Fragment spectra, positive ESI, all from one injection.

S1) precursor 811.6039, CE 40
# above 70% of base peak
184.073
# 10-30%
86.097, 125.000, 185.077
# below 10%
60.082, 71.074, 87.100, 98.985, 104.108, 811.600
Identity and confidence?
Likely the lipid PC 38:4 (C46H84NO8P, [M+H]+). What was isolated is the M+1 isotope of that ion. Confidence 0.88. Observed at 10.4 min.

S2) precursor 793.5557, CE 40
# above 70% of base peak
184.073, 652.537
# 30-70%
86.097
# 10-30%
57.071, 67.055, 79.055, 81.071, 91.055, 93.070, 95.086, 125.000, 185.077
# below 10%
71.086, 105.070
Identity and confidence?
Ion formula probably C45H79NO8P+. Likely class: Glycerophospholipids. What was isolated is the M+1 isotope of that ion. Confidence 0.83. Observed at 10.4 min.

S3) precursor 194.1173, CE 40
# above 70% of base peak
135.044 [C8H7O2+ (C3H9N lost)], 194.117 [C11H16NO2+ (precursor)]
# 10-30%
58.066 [C3H8N+ (C8H8O2 lost)], 107.049 [C7H7O+ (C4H9NO lost)]
# below 10%
105.070, 107.859, 133.064, 134.096 [C9H12N+ (C2H4O2 lost)], 148.112 [C10H14N+ (CH2O2 lost)], 149.059, 152.070 [C8H10NO2+ (C3H6 lost)], 176.105
What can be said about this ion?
Tentatively (4-carboxyphenyl)methyl-trimethylazanium, C[N+](C)(C)Cc1ccc(C(=O)O)cc1 (C11H16NO2, [M]+). Confidence 0.56. Observed at 10.4 min.
Candidates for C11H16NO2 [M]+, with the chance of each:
  (4-carboxyphenyl)methyl-trimethylazanium, C[N+](C)(C)Cc1ccc(C(=O)O)cc1, p=56%
  (3-carboxyphenyl)methyl-trimethylazanium, C[N+](C)(C)Cc1cccc(C(=O)O)c1, p=6%
  none of these, p=38%

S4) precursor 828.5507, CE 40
# above 70% of base peak
687.530
# 30-70%
120.966, 164.008 [C6H5NaO4+•], 184.073, 785.510 [C44H75NaO8P+ (C2H5N lost)], 828.549 [C46H80NNaO8P+ (precursor)]
# 10-30%
67.055 [C5H7+], 79.055 [C6H7+], 81.070 [C6H9+], 86.097 [C5H12N+], 91.055 [C7H7+], 95.086 [C7H11+], 146.981 [C2H5NaO4P+], 665.549
Identity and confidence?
Ion formula probably C46H80NNaO8P+. Confidence 0.82. Observed at 10.5 min.

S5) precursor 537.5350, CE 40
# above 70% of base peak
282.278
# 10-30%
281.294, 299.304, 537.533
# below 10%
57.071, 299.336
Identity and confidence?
Ion formula probably C34H69N2O2+. This spectrum alone may not be enough to confirm it. Observed at 10.5 min.

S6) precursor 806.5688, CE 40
# above 70% of base peak
665.549
# 30-70%
184.073 [C5H15NO4P+]
# 10-30%
57.071 [C4H9+], 67.055 [C5H7+], 79.055 [C6H7+], 81.070 [C6H9+], 86.097 [C5H12N+], 91.055 [C7H7+], 95.086 [C7H11+]
# below 10%
71.086 [C5H11+], 93.070 [C7H9+], 105.070 [C8H9+], 117.070 [C9H9+], 125.000 [C2H6O4P+]
What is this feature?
The ion is C46H81NO8P+. Likely class: Glycerophospholipids. Confidence 0.99. Observed at 10.5 min.

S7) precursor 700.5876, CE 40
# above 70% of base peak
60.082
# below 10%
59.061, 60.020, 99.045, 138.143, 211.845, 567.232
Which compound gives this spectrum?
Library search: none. No formula scored well. By mass alone: 99.045 C5H7O2+, 60.082 C3H10N+. Observed at 10.5 min.

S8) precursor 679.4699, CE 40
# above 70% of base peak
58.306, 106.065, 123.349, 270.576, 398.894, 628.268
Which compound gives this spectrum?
The ion is C41H68KO5+. This ion alone may not settle the call. Much of the strong signal is not assigned to this ion. Observed at 10.5 min.

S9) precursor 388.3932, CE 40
# above 70% of base peak
91.055 [C7H7+], 388.393 [C27H50N+ (precursor)]
# 30-70%
58.066 [C3H8N+], 119.086 [C9H11+]
# 10-30%
88.113 [C5H14N+], 89.060, 296.329
# below 10%
59.061, 60.082 [C3H10N+], 74.097 [C4H12N+], 87.045, 102.128 [C6H16N+], 133.086, 371.228
Which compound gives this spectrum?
[M]+ of C27H50N; probably N-Benzyldimethylstearyl ammonium, CCCCCCCCCCCCCCCCCC[N+](C)(C)Cc1ccccc1 or a near isomer. Likely class: Benzene and substituted derivatives. Confidence 0.80. Observed at 10.6 min.
Candidates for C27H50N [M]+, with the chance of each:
  N-Benzyldimethylstearyl ammonium, CCCCCCCCCCCCCCCCCC[N+](C)(C)Cc1ccccc1, p=80%
  hexadecyl-dimethyl-(1-phenylpropan-2-yl)azanium, CCCCCCCCCCCCCCCC[N+](C)(C)C(C)Cc1ccccc1, p=12%
  none of these, p=8%

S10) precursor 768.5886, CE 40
# above 70% of base peak
627.533 [C41H71O4+ (C3H12NO3P lost)]
# 30-70%
57.071 [C4H9+], 67.055 [C5H7+], 86.097 [C5H12N+], 311.294 [C20H39O2+], 341.304 [C21H41O3+], 709.512
# 10-30%
71.086 [C5H11+], 81.070 [C6H9+], 91.054 [C7H7+], 95.086 [C7H11+], 146.982, 184.073 [C5H15NO4P+], 768.586 [C44H83NO7P+ (precursor)]
Best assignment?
Ion formula probably C44H83NO7P+. This ion alone may not settle the call. Confidence 0.70. The spectrum may be mixed. Observed at 10.6 min.

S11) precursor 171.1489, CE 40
# above 70% of base peak
100.112 [C6H14N+ (C3H5NO lost)]
# below 10%
55.055 [C4H7+ (C5H12N2O lost)], 72.045 [C3H6NO+ (C6H13N lost)], 72.081 [C4H10N+ (C5H9NO lost)], 89.071 [C3H9N2O+ (C6H10 lost)], 128.143 [C8H18N+ (HNCO lost)], 171.149 [C9H19N2O+ (precursor)]
Which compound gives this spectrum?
Ion C9H19N2O+, likely [M+H]+ of C9H18N2O; structure open. Confidence 0.87. The spectrum may be mixed. Observed at 10.6 min.
Candidates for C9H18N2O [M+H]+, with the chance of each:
  2-amino-N-cyclohexylpropanamide, CC(N)C(=O)NC1CCCCC1, p=21%
  none of these, p=79%

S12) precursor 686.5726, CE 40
# above 70% of base peak
341.305 [C21H41O3+]
# 30-70%
67.055 [C5H7+], 81.070 [C6H9+], 91.055 [C7H7+], 95.086 [C7H11+], 340.292
# 10-30%
55.055 [C4H7+], 57.071 [C4H9+], 79.055 [C6H7+], 93.070 [C7H9+], 105.070 [C8H9+], 109.101 [C8H13+], 121.101 [C9H13+], 339.287
What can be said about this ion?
Ion formula probably C43H76NO5+. Observed at 10.7 min.

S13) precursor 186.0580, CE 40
# above 70% of base peak
186.058 [C8H12NO2S+ (precursor)]
# 30-70%
106.065 [C7H8N+ (CH4O2S lost)]
# 10-30%
93.058 [C6H7N+•]
# below 10%
59.941, 70.066 [C4H8N+ (C4H4O2S lost)], 72.081 [C4H10N+ (C4H2O2S lost)], 84.960, 93.946, 98.097 [C6H12N+ (C2O2S lost)], 100.112, 115.954, 133.965, 144.957, 168.047
Identity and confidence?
Ion formula probably C8H12NO2S+. This spectrum alone may not be enough to confirm it. Confidence 0.70. Observed at 10.7 min.

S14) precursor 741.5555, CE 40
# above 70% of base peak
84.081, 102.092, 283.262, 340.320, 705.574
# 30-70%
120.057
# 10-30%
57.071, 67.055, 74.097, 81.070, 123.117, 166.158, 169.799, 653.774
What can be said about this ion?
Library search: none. No formula scored well. By mass alone: 123.117 C9H15+, 84.081 C5H10N+, 81.070 C6H9+, 74.097 C4H12N+, 67.055 C5H7+, 57.071 C4H9+. Commonly read as 84.081 (lysine or pipecolate immonium), though other structures fit. Observed at 10.7 min.

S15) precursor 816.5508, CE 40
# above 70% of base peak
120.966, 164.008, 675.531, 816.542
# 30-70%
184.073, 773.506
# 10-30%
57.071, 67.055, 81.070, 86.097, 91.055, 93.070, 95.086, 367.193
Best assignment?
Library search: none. No formula scored well. By mass alone: 95.086 C7H11+, 93.070 C7H9+, 91.055 C7H7+, 86.097 C5H12N+, 81.070 C6H9+, 67.055 C5H7+, 57.071 C4H9+. Commonly read as 91.055 (benzyl or tropylium), though other structures fit. Observed at 10.8 min.

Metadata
Organism: Mus musculus
MS platform: Thermo Q Exactive Plus Orbitrap
Method: positive ion mode, reversed phase C18
Treatment: sham surgery (control)
Material: heart
Time: 2 weeks post-surgery
Genotype: Fgf21 floxed control (wild type)
Project: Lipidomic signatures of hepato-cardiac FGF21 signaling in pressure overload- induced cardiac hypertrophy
